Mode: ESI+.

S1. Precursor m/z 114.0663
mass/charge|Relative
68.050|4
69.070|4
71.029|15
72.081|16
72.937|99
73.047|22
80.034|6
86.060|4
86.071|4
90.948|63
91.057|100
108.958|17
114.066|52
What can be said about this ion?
Best ion formula, uncertain: C4H8N3O+. The call may need more than this one scan. Some main peaks are unassigned, so the spectrum may be mixed. tR 13.0 min.

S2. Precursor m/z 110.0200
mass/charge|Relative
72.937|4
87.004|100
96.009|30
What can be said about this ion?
Reads as magnesium adduct ion (MgC2H4N3O+). Confidence 0.92. tR 13.3 min.

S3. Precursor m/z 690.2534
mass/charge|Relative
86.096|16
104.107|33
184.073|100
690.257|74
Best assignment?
Small ions: 104.107 C5H14NO+, 86.096 C5H12N+. tR 13.2 min.

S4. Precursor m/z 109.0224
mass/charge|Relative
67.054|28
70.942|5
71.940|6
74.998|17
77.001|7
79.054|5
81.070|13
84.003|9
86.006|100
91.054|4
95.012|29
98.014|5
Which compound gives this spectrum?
Not annotated. tR 13.5 min.

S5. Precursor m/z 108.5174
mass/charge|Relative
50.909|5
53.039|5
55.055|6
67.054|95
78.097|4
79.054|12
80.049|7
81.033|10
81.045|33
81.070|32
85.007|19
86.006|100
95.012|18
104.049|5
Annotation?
No annotation. tR 13.2 min.

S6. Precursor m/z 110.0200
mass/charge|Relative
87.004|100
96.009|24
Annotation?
Reads as magnesium adduct ion (MgC2H4N3O+). Confidence 0.92. tR 13.1 min.

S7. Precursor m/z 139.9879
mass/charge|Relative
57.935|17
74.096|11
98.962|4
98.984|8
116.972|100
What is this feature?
Reads as inorganic or metal-containing ion. Confidence 0.80. tR 13.0 min.

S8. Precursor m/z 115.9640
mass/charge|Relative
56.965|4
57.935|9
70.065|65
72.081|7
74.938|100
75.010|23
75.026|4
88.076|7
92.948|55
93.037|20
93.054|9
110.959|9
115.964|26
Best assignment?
Reads as inorganic or metal-containing ion. Confidence 0.80. tR 13.0 min.

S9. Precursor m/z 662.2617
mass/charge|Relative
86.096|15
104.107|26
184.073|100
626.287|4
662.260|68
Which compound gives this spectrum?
Small ions: 104.107 C5H14NO+, 86.096 C5H12N+. tR 13.1 min.

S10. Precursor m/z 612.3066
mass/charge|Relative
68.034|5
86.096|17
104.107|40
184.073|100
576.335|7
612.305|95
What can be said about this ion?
Small ions: 104.107 C5H14NO+, 86.096 C5H12N+. Ranked ion formulas (unconfirmed): C36H42N3O6+, score 0.09. tR 13.2 min.

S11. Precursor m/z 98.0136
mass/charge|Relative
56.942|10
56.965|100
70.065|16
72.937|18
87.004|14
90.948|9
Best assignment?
Reads as inorganic or metal-containing ion. Confidence 0.80. tR 13.0 min.

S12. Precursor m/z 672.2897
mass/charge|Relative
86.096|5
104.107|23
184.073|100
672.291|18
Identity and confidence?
Small ions: 104.107 C5H14NO+, 86.096 C5H12N+. tR 13.2 min.

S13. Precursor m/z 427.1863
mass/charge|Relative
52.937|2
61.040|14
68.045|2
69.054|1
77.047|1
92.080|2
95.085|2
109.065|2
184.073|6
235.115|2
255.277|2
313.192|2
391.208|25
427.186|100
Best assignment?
Best ion formula, uncertain: C20H33ClNaO6+. A better scan would help confirm this. Confidence 0.61. tR 13.1 min.
Fragment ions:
  m/z 95.085 C7H11+
  m/z 109.065 C7H9O+
  m/z 184.073 C9H12O4+•
  m/z 313.192 C18H30ClO2+
  m/z 391.208 C20H32NaO6+ (loss of HCl)
  m/z 427.186 C20H33ClNaO6+ (precursor)

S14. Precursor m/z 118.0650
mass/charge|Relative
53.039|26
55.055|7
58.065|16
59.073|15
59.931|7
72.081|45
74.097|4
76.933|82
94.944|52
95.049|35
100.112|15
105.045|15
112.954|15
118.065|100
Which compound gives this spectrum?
Ion formula C8H8N+; adduct and structure open. tR 13.1 min.

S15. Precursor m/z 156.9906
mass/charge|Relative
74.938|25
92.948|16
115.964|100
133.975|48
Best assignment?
Reads as inorganic or metal-containing ion. Confidence 0.80. tR 13.1 min.

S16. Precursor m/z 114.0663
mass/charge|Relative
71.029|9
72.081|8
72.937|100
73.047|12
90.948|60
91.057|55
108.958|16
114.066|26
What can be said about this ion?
Best ion formula, uncertain: C4H8N3O+. The call may need more than this one scan. Some main peaks are unassigned, so the spectrum may be mixed. tR 13.1 min.

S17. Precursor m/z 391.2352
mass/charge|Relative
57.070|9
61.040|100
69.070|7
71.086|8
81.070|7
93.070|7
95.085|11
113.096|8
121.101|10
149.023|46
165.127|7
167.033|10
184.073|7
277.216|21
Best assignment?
Small ions: 165.127 C11H17O+, 121.101 C9H13+, 113.096 C7H13O+, 95.085 C7H11+, 93.070 C7H9+, 81.070 C6H9+, 71.086 C5H11+, 69.070 C5H9+, 57.070 C4H9+. tR 13.0 min.

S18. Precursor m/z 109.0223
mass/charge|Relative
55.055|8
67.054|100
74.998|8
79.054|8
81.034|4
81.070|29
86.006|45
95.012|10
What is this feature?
Not annotated. tR 13.2 min.

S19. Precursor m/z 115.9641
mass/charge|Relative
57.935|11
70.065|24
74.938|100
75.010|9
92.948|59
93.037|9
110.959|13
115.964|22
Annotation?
Reads as inorganic or metal-containing ion. Confidence 0.80. tR 13.3 min.

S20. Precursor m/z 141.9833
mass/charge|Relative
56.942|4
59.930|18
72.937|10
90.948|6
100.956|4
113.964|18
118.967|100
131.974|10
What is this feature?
Reads as inorganic or metal-containing ion. Confidence 0.80. tR 13.4 min.

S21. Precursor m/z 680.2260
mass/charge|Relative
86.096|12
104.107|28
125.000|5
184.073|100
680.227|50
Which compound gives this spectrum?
Small ions: 104.107 C5H14NO+, 86.096 C5H12N+. tR 13.3 min.

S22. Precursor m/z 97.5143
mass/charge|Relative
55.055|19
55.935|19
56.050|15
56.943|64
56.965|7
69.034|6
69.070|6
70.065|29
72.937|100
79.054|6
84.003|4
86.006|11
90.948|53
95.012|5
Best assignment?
No annotation. tR 13.4 min.

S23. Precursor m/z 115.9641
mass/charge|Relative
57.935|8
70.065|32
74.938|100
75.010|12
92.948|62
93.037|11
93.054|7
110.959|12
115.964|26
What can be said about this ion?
Reads as inorganic or metal-containing ion. Confidence 0.80. tR 13.4 min.

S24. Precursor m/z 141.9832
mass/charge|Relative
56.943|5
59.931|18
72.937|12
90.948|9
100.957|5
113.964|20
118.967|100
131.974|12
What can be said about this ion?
Reads as inorganic or metal-containing ion. Confidence 0.80. tR 13.2 min.

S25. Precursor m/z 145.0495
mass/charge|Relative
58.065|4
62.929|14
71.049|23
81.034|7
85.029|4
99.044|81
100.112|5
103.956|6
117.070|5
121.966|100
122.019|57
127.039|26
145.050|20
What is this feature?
Ion formula C6H9O4+; adduct and structure open. Some main peaks are unassigned, so the spectrum may be mixed. tR 13.0 min.

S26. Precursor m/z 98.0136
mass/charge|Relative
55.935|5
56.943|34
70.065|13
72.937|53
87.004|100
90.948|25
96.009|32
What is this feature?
Reads as inorganic or metal-containing ion. A better scan would help confirm this. Confidence 0.78. tR 13.4 min.

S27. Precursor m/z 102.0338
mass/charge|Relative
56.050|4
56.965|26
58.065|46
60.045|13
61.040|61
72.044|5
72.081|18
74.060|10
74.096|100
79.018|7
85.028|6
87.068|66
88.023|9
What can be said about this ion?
Not annotated. tR 13.2 min.

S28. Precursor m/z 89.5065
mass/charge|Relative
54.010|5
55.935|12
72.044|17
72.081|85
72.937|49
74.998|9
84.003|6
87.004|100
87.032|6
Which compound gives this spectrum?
No confident match or formula. tR 13.1 min.

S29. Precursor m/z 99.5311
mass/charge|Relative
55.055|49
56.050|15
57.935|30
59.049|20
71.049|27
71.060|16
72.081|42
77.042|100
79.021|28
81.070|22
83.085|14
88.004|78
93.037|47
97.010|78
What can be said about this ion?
Not annotated. tR 13.1 min.

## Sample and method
Sample origin: Homo sapiens
Sample metadata: material: serum; method: LC-MS/MS positive, data-dependent MS2 setting IE1
Study: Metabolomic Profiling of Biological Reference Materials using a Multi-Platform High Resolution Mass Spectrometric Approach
Tags: Metabolomics, Biofluid
